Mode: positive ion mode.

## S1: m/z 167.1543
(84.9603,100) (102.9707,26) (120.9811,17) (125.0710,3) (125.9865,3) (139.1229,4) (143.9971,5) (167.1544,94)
Ion formula probably C10H19N2+. This spectrum alone may not be enough to confirm it. Much of the strong signal is not assigned to this ion. Elutes at 0.5 min.

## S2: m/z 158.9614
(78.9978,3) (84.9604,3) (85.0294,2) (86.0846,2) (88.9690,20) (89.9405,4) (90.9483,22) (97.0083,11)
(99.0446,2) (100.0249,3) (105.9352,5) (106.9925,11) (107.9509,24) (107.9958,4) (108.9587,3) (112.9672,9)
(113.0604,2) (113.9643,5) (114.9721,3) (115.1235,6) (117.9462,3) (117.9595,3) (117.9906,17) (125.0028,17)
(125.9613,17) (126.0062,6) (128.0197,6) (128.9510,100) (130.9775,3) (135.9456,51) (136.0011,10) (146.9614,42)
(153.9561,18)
Reads as inorganic or metal-containing ion. Estimated probability 0.80. Elutes at 0.5 min.

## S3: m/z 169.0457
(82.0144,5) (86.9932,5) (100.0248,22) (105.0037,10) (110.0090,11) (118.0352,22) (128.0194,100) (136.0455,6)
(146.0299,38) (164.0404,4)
Likely magnesium adduct ion: MgC5H9N2O3+. Estimated probability 0.93. Elutes at 0.5 min.

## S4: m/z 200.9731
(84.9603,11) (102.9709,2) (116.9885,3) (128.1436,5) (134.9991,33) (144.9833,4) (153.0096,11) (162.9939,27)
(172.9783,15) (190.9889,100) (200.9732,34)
Likely calcium adduct ion: CaC8H3NO3+. Estimated probability 0.93. Elutes at 0.5 min.

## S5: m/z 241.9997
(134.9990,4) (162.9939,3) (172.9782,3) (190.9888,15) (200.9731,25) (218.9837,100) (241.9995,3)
Reads as inorganic or metal-containing ion. Estimated probability 0.80. Elutes at 0.5 min.

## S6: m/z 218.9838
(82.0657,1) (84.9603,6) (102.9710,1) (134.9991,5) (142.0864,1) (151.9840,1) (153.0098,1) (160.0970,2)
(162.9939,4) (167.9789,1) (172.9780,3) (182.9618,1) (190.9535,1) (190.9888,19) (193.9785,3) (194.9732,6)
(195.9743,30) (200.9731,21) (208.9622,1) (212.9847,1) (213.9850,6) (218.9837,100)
Reads as inorganic or metal-containing ion. Estimated probability 0.80. Elutes at 0.5 min.

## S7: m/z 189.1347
(80.9489,3) (98.0604,3) (105.0707,2) (106.8992,5) (112.0875,14) [C5H10N3+] (113.0002,12) (115.0045,22) (130.0498,12)
(130.0866,100) [C6H12NO2+] (147.1160,2) (157.1087,4) (161.0964,3) (165.9358,14) (166.0001,2) (166.0128,13) (172.1082,29) [C7H14N3O2+]
(173.0927,3) (183.9461,15) (184.0114,8) (189.1352,72) [C7H17N4O2+ precursor]
Ion C7H17N4O2+, likely [M+H]+ of C7H16N4O2; structure open. Class: Carboxylic acids and derivatives. Estimated probability 0.85. Elutes at 0.6 min.

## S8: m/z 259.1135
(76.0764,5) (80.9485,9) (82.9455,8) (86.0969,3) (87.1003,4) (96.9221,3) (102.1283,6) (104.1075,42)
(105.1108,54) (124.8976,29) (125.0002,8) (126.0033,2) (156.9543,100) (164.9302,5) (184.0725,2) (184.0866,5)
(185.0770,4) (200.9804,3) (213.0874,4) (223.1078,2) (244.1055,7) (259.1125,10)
Ion formula probably C8H21NO6P+. What was isolated is the M+1 isotope of that ion. Elutes at 0.6 min.

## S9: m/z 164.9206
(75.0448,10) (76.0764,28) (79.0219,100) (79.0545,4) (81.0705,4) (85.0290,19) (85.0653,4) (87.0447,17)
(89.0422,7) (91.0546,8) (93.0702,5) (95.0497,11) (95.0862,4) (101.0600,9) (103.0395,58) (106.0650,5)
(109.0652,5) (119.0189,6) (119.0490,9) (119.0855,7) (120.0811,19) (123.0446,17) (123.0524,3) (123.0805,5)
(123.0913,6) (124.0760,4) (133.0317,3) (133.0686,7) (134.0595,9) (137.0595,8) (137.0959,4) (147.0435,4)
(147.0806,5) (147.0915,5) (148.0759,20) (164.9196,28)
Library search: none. Formula: undetermined. Elutes at 0.6 min.

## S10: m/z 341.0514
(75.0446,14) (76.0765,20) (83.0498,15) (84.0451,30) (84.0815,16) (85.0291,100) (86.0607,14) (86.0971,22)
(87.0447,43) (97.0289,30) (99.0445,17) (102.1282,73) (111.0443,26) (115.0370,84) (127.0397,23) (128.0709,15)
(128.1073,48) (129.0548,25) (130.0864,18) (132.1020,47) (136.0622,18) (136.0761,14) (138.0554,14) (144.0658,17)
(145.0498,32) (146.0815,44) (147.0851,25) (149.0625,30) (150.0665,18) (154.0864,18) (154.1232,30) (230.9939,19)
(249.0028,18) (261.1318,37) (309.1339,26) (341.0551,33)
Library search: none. Formula: undetermined. Low-mass fragments fit 138.0554 C7H8NO2+, 136.0761 C8H10NO+, 136.0622 C5H6N5+, 132.1020 C6H14NO2+, 130.0864 C6H12NO2+, 129.0548 C6H9O3+, 128.1073 C7H14NO+, 128.0709 C6H10NO2+, 127.0397 C6H7O3+, 111.0443 C6H7O2+, 102.1282 C6H16N+, 99.0445 C5H7O2+, 97.0289 C5H5O2+, 87.0447 C4H7O2+, 86.0971 C5H12N+, 86.0607 C4H8NO+, 85.0291 C4H5O2+, 84.0815 C5H10N+, 84.0451 C4H6NO+, 83.0498 C5H7O+, 76.0765 C3H10NO+, 75.0446 C3H7O2+. Commonly read as 136.0622 (protonated adenine), 86.0971 (leucine or isoleucine immonium), 84.0815 (lysine or pipecolate immonium), though other structures fit. Elutes at 0.6 min.

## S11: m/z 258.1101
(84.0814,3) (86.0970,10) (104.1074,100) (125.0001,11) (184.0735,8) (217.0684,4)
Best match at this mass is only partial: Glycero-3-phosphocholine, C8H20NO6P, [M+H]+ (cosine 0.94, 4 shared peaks). Formula candidates: C8H21NO6P+ (score 0.68, explains 79%); C10H21KNO4+ (score 0.19, explains 69%); C13H17NNaO3+ (score 0.12, explains 79%). Under C8H21NO6P+: fragments: 184.0735 C5H15NO4P+, 125.0001 C2H6O4P+, 104.1074 C5H14NO+, 86.0970 C5H12N+. Elutes at 0.6 min.

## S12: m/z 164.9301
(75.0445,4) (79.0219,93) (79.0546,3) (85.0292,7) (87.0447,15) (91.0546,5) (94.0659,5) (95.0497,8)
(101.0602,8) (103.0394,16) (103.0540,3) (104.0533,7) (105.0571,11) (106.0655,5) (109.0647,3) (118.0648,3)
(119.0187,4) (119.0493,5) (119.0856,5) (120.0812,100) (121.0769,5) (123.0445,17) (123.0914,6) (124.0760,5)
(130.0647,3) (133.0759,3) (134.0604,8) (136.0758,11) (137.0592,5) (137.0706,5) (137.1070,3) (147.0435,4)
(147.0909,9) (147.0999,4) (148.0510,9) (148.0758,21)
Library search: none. Formula: undetermined. Elutes at 0.6 min.

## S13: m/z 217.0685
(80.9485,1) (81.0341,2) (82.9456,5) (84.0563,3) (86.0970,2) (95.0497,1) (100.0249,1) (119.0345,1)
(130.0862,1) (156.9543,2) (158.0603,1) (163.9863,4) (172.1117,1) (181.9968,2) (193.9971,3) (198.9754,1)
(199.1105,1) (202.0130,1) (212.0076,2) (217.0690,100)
Reads as inorganic or metal-containing ion. This scan alone may not settle the call. Estimated probability 0.78. Elutes at 0.6 min.

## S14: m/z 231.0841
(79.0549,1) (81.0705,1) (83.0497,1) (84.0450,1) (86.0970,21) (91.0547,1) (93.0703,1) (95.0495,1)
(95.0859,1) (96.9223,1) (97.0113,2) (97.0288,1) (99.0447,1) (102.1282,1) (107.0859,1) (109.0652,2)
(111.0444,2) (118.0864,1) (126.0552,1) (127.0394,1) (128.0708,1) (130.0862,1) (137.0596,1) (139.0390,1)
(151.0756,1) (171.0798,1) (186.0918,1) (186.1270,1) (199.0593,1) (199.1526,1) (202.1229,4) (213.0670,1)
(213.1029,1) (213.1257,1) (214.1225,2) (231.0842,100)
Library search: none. Formula: undetermined. Low-mass fragments fit 95.0495 C6H7O+, 81.0705 C6H9+. Elutes at 0.6 min.

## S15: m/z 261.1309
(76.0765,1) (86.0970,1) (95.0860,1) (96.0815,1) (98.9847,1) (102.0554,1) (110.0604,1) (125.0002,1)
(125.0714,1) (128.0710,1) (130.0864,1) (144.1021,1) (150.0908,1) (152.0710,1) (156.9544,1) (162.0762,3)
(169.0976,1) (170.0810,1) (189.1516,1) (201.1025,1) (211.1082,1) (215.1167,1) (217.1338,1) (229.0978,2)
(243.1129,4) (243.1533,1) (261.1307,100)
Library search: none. Formula: undetermined. Low-mass fragments fit 169.0976 C8H13N2O2+, 152.0710 C8H10NO2+, 144.1021 C7H14NO2+, 130.0864 C6H12NO2+, 128.0710 C6H10NO2+, 125.0714 C6H9N2O+, 110.0604 C6H8NO+, 102.0554 C4H8NO2+, 95.0860 C7H11+, 86.0970 C5H12N+. Commonly read as 86.0970 (leucine or isoleucine immonium), though other structures fit. Elutes at 0.7 min.

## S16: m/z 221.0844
(75.0270,3) (87.0447,100) [C4H7O2+] (99.0446,2) (127.0393,4) [C6H7O3+] (159.0653,6) [C7H11O4+] (163.0863,2) (189.1031,2) (203.1179,16)
(221.0843,40) [C9H17O4S+ precursor]
Ion formula probably C9H17O4S+. Estimated probability 0.77. Elutes at 0.7 min.

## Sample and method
Source given for the study: environmental samples
Instrument: Q Exactive
This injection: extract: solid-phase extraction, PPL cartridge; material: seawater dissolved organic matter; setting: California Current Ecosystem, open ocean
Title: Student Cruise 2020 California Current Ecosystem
